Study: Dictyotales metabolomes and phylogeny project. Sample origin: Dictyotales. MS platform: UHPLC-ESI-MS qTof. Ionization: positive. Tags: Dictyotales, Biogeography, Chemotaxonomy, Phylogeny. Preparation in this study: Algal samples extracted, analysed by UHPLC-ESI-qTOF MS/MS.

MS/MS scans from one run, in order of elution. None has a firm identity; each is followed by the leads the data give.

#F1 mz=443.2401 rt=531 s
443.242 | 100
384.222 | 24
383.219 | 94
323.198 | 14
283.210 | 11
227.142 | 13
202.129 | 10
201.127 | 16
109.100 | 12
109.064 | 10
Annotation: Losses from the precursor: C2H4O2 to 383.219. Ion formula C24H36NaO6+; adduct and structure open. A better scan would help confirm this. Confidence 0.97.

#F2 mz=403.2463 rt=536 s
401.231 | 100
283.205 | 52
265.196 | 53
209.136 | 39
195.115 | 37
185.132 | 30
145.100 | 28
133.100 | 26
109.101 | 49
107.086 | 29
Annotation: Fragments: 283.205 C20H27O+, 265.196 C20H25+, 185.132 C14H17+, 109.101 C8H13+. C24H35O5+; most likely C24H34O5 as [M+H]+. No structure assigned. Confidence 0.82.

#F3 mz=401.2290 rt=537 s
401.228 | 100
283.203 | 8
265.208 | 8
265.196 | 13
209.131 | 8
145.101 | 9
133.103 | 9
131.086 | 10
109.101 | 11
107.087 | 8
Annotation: Ion formula probably C22H34NaO5+. Confidence 0.56.

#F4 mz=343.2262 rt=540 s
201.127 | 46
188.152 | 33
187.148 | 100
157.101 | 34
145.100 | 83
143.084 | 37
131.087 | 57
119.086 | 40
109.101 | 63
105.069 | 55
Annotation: Fragments: 201.127 C14H17O+, 187.148 C14H19+, 145.100 C11H13+, 109.101 C8H13+. Ion formula C22H31O3+; adduct and structure open.

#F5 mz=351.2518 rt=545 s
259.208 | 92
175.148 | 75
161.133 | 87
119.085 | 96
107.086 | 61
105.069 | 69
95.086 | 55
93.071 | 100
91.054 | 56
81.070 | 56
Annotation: Small ions: 161.133 C12H17+, 119.085 C9H11+, 107.086 C8H11+, 105.069 C8H9+, 93.071 C7H9+. No formula scored well. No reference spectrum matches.

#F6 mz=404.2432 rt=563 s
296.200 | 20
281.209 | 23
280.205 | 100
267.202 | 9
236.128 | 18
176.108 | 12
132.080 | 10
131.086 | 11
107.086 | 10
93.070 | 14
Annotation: Ion formula probably C23H34NO5+. A better scan would help confirm this. Confidence 0.73.

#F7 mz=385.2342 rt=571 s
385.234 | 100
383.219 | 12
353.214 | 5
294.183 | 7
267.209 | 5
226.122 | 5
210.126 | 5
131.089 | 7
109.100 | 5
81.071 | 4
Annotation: Ion formula probably C22H34NaO4+.

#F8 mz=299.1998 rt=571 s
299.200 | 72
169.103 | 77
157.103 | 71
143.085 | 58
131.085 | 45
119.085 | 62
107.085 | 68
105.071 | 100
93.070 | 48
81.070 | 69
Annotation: Ion formula C20H27O2+; adduct and structure open. Confidence 1.00.

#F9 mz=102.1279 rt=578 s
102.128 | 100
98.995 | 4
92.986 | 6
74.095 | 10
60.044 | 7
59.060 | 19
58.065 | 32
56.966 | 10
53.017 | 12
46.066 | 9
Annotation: Losses from the precursor: C4H8 to 46.066. Ion formula C6H16N+; adduct and structure open. A better scan would help confirm this.

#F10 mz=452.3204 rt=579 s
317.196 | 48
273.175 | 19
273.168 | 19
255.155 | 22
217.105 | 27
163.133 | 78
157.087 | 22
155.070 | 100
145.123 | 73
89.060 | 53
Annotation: Tentatively Bis[2-(2-butoxyethoxy)ethyl] hexandioate, CCCCOCCOCCOC(=O)CCCCC(=O)OCCOCCOCCCC (C22H42O8, [M+NH4]+). Confidence 0.55.
Ranked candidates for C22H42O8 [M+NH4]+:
- 0.55 Bis[2-(2-butoxyethoxy)ethyl] hexandioate, CCCCOCCOCCOC(=O)CCCCC(=O)OCCOCCOCCCC
- 0.03 bis[2-(2-butoxyethoxy)ethyl] 2-propylpropanedioate, CCCCOCCOCCOC(=O)C(CCC)C(=O)OCCOCCOCCCC
- 0.42 something else

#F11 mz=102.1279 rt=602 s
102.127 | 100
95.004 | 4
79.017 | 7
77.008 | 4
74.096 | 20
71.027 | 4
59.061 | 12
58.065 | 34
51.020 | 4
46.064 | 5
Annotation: C6H16N+; most likely C6H15N as [M+H]+. No structure assigned. A better scan would help confirm this. Confidence 0.91.
Ranked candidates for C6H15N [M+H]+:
- 0.46 Triethylamine, CCN(CC)CC
- 0.54 something else

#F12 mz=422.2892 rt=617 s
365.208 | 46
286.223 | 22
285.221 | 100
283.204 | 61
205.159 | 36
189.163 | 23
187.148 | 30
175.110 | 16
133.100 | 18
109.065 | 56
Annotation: C24H40NO5+; most likely C24H36O5 as [M+NH4]+. No structure assigned. This ion alone may not settle the call. Confidence 0.89.

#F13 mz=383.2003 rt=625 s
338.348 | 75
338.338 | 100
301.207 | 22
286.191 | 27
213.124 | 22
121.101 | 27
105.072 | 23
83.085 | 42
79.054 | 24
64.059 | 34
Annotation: Small ions: 121.101 C9H13+, 83.085 C6H11+, 79.054 C6H7+. No formula scored well. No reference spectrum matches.

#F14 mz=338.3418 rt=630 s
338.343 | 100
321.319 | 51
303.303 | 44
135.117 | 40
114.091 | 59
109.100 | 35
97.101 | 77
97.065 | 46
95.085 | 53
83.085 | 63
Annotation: Fragments: 97.101 C7H13+, 83.085 C6H11+. C22H44NO+; most likely C22H43NO as [M+H]+. No structure assigned. Class: Fatty Acyls. Confidence 0.92.

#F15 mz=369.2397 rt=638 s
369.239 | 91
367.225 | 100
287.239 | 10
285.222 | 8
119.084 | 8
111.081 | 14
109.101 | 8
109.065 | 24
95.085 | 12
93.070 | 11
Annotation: Fragments: 111.081 C7H11O+, 109.065 C7H9O+, 95.085 C7H11+. C22H34NaO3+; most likely C22H34O3 as [M+Na]+. No structure assigned.

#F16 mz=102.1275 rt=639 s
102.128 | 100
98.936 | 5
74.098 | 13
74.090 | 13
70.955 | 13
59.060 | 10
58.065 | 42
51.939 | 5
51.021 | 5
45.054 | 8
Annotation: C6H16N+; most likely C6H15N as [M+H]+. No structure assigned.

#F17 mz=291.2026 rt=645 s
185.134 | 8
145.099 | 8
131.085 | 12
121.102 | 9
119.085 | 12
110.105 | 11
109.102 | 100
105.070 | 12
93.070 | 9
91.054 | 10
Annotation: Small ions: 93.070 C7H9+, 91.054 C7H7+. No formula scored well. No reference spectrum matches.

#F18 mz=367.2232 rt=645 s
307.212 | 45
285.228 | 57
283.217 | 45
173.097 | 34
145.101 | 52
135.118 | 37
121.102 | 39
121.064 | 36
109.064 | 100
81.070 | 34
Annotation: Small ions: 145.101 C11H13+, 81.070 C6H9+. No formula scored well. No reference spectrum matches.

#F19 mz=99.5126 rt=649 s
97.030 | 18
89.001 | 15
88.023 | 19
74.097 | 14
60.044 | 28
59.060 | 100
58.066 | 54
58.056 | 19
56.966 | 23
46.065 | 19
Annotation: No formula scored well. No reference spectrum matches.

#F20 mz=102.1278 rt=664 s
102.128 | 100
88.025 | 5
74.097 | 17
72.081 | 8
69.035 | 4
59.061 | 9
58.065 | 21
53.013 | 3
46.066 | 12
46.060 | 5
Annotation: Losses from the precursor: C2H4 to 74.097, C4H8 to 46.066. Tentatively Triethylamine, CCN(CC)CC (C6H15N, [M+H]+). Class: Organonitrogen compounds. Confidence 0.58.
Ranked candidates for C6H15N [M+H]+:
- 0.58 Triethylamine, CCN(CC)CC
- 0.42 something else

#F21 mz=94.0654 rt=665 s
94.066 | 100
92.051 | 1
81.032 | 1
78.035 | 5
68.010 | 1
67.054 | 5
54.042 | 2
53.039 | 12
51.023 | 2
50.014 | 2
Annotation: Losses from the precursor: HCN to 67.054. Ion formula C6H8N+; adduct and structure open. A better scan would help confirm this. Confidence 0.94.

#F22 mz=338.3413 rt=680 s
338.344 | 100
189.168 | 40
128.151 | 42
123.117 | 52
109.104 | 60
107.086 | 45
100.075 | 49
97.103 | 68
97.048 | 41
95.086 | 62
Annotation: Small ions: 123.117 C9H15+, 107.086 C8H11+. No formula scored well. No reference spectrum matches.

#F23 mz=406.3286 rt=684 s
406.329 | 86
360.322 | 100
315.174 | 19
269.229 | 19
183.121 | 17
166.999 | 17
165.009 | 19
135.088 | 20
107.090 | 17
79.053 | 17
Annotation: Losses from the precursor: CH2O2 to 360.322. Ion formula probably C25H44NO3+. A better scan would help confirm this.

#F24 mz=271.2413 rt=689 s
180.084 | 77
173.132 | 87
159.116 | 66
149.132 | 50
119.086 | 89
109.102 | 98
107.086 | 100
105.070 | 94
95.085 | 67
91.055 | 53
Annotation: Formula candidates: C20H31+ (score 0.69, explains 62%). If C20H31+: main product ions: 173.132 C13H17+, 119.086 C9H11+, 109.102 C8H13+, 107.086 C8H11+, 105.070 C8H9+, 95.085 C7H11+. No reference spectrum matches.

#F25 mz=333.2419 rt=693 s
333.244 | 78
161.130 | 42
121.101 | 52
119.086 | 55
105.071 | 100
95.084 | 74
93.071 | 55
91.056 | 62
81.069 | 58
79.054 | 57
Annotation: Ion formula C21H33O3+; adduct and structure open.

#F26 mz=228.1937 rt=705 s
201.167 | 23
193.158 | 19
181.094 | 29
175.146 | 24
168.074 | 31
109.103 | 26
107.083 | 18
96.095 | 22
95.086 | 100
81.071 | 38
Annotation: Losses from the precursor: H2O + NH3 to 193.158. No formula scored well. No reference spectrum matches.

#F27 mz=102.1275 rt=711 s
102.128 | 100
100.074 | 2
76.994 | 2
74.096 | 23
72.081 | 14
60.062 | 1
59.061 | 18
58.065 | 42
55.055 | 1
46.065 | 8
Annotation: Losses from the precursor: C2H4 to 74.096, C4H8 to 46.065. [M+H]+ of C6H15N, probably Triethylamine, CCN(CC)CC. Class: Organonitrogen compounds. Confidence 0.82.
Ranked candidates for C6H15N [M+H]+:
- 0.82 Triethylamine, CCN(CC)CC
- 0.18 something else

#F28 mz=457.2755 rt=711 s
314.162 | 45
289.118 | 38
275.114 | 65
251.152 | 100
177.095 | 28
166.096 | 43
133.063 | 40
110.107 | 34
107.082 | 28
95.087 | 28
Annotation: Ion formula probably C22H42NaO8+. This ion alone may not settle the call.

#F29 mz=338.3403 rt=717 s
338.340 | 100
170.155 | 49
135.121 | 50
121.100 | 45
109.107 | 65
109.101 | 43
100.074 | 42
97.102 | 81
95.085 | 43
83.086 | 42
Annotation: Tentatively the lipid FA 22:1 amide (C22H43NO, [M+H]+).

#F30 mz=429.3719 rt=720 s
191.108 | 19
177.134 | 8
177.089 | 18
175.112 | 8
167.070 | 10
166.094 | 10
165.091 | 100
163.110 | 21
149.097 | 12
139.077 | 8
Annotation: Ion formula C29H49O2+; adduct and structure open. Class: Prenol lipids. A better scan would help confirm this. Confidence 0.96.
Ranked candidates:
- 0.11 Cc1c(C)c2c(c(C)c1O)C=CC(C)(CCCC(C)CCCC(C)CCCC(C)C)O2 as [M+H]+
- 0.08 Tocopherylquinone, CC1=C(C)C(=O)C(CCC(C)(O)CCCC(C)CCCC(C)CCCC(C)C)=C(C)C1=O as [M+H-H2O]+
- 0.04 Cc1c(C)c2c(c(C)c1O)CCC(C)(CCCC(C)CCCC(C)CCCC(C)(C)O)O2 as [M+H-H2O]+
- 0.03 13-hydroxy-alpha-tocopherol, Cc1c(C)c2c(c(C)c1O)CCC(C)(CCCC(C)CCCC(C)CCCC(C)CO)O2 as [M+H-H2O]+
- 0.74 something else
